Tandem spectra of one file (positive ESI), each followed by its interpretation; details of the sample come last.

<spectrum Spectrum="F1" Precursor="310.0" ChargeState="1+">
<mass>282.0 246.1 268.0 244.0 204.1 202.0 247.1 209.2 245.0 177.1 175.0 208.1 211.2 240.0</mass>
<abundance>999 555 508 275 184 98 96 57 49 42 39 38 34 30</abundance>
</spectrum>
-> Likely inorganic or metal-containing ion. A better scan would help confirm this. Confidence 0.78. It comes off at 5.1 min. CE 35.

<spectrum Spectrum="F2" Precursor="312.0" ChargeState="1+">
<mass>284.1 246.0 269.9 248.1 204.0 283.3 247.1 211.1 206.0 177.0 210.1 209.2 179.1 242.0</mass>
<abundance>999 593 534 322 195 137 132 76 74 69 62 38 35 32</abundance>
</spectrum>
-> Likely inorganic or metal-containing ion. A better scan would help confirm this. Confidence 0.78. It comes off at 5.4 min. CE 35.

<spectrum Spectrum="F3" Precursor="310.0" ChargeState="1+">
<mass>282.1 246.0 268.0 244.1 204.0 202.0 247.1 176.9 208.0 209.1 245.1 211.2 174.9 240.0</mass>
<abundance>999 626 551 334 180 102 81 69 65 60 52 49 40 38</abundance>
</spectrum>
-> Likely inorganic or metal-containing ion. A better scan would help confirm this. Confidence 0.78. It comes off at 5.2 min. CE 35.

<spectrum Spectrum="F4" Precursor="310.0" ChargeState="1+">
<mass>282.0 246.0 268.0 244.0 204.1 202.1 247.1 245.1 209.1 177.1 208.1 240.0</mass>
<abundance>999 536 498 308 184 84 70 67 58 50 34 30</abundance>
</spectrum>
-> Likely inorganic or metal-containing ion. A better scan would help confirm this. Confidence 0.78. It comes off at 5.2 min. CE 35.

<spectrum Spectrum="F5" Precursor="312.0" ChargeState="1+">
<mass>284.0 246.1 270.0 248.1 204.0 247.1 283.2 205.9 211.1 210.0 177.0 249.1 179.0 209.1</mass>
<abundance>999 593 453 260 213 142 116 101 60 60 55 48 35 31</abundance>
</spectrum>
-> Likely inorganic or metal-containing ion. A better scan would help confirm this. Confidence 0.78. It comes off at 5.3 min. CE 35.

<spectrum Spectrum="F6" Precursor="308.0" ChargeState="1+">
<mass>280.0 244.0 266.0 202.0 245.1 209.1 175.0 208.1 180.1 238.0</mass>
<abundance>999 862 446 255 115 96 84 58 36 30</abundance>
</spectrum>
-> Likely inorganic or metal-containing ion. A better scan would help confirm this. Confidence 0.78. It comes off at 5.1 min. CE 35.

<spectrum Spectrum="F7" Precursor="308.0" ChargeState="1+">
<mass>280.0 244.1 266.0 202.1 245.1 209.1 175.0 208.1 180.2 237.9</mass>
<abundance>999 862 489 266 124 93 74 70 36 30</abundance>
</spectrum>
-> Likely inorganic or metal-containing ion. A better scan would help confirm this. Confidence 0.78. It comes off at 5.4 min. CE 35.

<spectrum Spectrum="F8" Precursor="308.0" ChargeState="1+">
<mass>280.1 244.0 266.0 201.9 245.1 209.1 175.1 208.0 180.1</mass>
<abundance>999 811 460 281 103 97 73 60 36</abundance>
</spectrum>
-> Likely inorganic or metal-containing ion. A better scan would help confirm this. Confidence 0.78. It comes off at 5.1 min. CE 35.

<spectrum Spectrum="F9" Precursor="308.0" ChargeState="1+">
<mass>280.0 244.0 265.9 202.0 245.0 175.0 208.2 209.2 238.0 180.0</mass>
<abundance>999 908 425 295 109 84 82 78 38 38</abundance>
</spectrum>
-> Likely inorganic or metal-containing ion. A better scan would help confirm this. Confidence 0.78. It comes off at 5.2 min. CE 35.

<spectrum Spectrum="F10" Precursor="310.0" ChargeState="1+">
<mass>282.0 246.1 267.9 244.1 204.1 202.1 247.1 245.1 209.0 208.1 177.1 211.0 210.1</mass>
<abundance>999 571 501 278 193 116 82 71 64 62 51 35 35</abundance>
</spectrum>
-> Likely inorganic or metal-containing ion. A better scan would help confirm this. Confidence 0.78. It comes off at 5.1 min. CE 35.

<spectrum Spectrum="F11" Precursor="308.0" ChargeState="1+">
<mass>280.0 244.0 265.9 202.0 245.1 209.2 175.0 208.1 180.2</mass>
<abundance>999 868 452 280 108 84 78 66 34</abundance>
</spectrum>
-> Likely inorganic or metal-containing ion. A better scan would help confirm this. Confidence 0.78. It comes off at 5.2 min. CE 35.

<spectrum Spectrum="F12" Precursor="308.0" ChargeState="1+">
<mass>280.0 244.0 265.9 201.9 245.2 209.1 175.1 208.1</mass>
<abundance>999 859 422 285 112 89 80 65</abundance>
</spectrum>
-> Likely inorganic or metal-containing ion. Confidence 0.80. It comes off at 5.2 min. CE 35.

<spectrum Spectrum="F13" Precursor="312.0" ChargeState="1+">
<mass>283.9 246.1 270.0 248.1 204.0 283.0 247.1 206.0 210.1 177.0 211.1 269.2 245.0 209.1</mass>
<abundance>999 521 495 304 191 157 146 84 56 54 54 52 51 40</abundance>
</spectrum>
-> Likely inorganic or metal-containing ion. A better scan would help confirm this. Confidence 0.78. It comes off at 5.2 min. CE 35.

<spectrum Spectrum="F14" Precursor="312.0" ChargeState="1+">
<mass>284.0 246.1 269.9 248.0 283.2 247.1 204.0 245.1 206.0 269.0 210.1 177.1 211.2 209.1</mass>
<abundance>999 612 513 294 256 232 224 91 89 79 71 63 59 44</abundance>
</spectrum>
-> Likely inorganic or metal-containing ion. A better scan would help confirm this. Confidence 0.78. It comes off at 5.3 min. CE 35.

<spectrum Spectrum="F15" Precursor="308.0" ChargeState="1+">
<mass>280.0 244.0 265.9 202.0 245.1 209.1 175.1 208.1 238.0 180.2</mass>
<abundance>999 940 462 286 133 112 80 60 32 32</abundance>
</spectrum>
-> Likely inorganic or metal-containing ion. A better scan would help confirm this. Confidence 0.78. It comes off at 5.3 min. CE 35.

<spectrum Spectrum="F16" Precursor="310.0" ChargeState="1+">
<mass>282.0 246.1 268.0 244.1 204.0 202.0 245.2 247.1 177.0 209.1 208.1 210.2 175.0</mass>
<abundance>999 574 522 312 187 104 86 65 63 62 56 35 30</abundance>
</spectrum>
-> Likely inorganic or metal-containing ion. A better scan would help confirm this. Confidence 0.78. It comes off at 5.3 min. CE 35.

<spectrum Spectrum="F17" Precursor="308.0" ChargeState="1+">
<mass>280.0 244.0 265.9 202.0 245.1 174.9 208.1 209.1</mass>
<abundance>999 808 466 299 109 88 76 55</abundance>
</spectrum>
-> Likely inorganic or metal-containing ion. A better scan would help confirm this. Confidence 0.78. It comes off at 5.2 min. CE 35.

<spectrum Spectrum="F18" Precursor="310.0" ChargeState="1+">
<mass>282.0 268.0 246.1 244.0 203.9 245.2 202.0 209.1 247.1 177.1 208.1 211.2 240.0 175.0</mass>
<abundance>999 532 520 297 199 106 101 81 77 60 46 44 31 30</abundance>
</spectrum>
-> Likely inorganic or metal-containing ion. A better scan would help confirm this. Confidence 0.78. It comes off at 5.1 min. CE 35.

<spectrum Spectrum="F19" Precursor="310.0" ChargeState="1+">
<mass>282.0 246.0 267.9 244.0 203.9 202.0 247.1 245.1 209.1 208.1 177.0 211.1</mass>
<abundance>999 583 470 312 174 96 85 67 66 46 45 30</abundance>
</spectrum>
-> Likely inorganic or metal-containing ion. Confidence 0.80. It comes off at 5.3 min. CE 35.

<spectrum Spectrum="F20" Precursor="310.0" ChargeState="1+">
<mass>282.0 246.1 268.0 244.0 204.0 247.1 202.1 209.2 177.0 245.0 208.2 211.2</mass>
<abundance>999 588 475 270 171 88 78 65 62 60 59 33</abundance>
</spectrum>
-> Likely inorganic or metal-containing ion. A better scan would help confirm this. Confidence 0.78. It comes off at 5.2 min. CE 35.

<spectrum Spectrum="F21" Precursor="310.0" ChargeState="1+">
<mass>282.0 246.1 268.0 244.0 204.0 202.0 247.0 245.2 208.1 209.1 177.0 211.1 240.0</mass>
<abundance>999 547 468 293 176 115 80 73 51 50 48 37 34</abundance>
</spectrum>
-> Likely inorganic or metal-containing ion. A better scan would help confirm this. Confidence 0.78. It comes off at 5.4 min. CE 35.

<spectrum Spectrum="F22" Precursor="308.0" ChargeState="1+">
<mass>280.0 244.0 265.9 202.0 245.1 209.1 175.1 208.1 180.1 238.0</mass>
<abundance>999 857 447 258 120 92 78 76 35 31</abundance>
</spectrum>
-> Likely inorganic or metal-containing ion. A better scan would help confirm this. Confidence 0.78. It comes off at 5.3 min. CE 35.

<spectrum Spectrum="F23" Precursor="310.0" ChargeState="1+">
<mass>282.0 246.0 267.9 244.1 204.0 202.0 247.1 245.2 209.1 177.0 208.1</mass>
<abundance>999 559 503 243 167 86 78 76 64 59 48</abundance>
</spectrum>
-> Likely inorganic or metal-containing ion. A better scan would help confirm this. Confidence 0.78. It comes off at 5.3 min. CE 35.

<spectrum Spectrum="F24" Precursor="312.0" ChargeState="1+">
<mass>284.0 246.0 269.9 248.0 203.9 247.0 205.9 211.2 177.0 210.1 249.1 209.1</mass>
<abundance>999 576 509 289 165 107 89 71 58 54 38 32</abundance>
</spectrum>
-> Likely inorganic or metal-containing ion. A better scan would help confirm this. Confidence 0.78. It comes off at 5.3 min. CE 35.

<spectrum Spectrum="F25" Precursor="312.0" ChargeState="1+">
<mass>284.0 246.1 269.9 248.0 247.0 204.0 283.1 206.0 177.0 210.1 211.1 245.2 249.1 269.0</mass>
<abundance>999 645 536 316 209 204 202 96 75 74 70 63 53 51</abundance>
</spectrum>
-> Likely inorganic or metal-containing ion. A better scan would help confirm this. Confidence 0.78. It comes off at 5.4 min. CE 35.

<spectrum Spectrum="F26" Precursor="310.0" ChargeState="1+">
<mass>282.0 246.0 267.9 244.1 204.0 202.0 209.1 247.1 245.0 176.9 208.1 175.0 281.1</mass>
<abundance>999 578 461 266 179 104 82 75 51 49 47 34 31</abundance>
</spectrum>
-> Likely inorganic or metal-containing ion. A better scan would help confirm this. Confidence 0.78. It comes off at 5.2 min. CE 35.

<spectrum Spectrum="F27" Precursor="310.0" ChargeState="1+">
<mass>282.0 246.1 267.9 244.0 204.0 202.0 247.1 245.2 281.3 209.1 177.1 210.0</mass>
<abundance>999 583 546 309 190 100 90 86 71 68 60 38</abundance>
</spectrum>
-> Likely inorganic or metal-containing ion. A better scan would help confirm this. Confidence 0.78. It comes off at 5.1 min. CE 35.

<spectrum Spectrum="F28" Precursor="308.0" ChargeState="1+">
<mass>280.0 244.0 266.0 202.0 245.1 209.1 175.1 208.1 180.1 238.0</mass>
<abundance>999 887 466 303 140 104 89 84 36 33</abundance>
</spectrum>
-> Likely inorganic or metal-containing ion. A better scan would help confirm this. Confidence 0.78. It comes off at 5.1 min. CE 35.

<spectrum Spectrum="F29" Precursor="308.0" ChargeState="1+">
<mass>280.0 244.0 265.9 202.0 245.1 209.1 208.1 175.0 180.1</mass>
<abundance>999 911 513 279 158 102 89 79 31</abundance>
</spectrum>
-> Likely inorganic or metal-containing ion. A better scan would help confirm this. Confidence 0.78. It comes off at 5.3 min. CE 35.

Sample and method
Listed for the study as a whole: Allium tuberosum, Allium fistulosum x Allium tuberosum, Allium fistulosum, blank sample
MS platform: LTQ-FT (Thermo Fisher Scientific)
This injection: organism: Allium tuberosum; cultivar: Kinumidori; tissue: leaf
Data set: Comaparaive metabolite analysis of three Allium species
